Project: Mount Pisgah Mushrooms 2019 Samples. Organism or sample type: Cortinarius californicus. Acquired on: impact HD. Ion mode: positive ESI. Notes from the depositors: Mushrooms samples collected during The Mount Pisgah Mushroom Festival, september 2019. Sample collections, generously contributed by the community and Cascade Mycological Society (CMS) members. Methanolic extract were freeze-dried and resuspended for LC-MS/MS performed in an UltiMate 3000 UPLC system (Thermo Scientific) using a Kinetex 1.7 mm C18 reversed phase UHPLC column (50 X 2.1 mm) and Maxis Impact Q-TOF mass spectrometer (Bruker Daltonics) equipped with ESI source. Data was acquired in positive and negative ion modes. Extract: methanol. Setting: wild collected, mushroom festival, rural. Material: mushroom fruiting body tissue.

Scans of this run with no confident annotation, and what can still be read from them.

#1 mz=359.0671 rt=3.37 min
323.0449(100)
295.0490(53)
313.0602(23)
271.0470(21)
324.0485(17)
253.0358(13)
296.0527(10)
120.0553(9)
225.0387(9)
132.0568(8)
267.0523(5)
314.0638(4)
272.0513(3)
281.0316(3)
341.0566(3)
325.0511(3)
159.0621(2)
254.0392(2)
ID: Neutral losses: 2 H2O to 323.0449, CH2O2 to 313.0602. Tentative formulas, best first: C18H13F2N2O2S+ 0.68. If right, neutral C18H12F2N2O2S, [M+H]+. Assuming C18H13F2N2O2S+: fragments: 323.0449 C18H9F2N2S+, 313.0602 C17H11F2N2S+, 225.0387 C11H10FO2S+.

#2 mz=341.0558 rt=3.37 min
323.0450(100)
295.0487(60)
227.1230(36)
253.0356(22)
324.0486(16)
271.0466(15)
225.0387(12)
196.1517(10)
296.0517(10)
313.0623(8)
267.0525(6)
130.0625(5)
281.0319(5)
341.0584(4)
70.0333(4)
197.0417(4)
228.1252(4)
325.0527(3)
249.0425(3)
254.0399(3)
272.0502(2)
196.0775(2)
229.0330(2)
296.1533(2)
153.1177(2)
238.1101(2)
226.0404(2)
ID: Neutral losses: H2O to 323.0450, CH2O2 to 295.0487.

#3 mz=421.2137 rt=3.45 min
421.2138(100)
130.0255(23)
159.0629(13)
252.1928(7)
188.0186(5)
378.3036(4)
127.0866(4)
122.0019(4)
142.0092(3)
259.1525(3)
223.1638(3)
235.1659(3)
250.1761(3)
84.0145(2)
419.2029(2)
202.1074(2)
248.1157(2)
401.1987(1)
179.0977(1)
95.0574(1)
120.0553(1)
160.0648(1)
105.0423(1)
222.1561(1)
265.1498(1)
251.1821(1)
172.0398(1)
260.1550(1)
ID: By mass alone: 127.0866 C6H11N2O+, 120.0553 C6H6N3+.
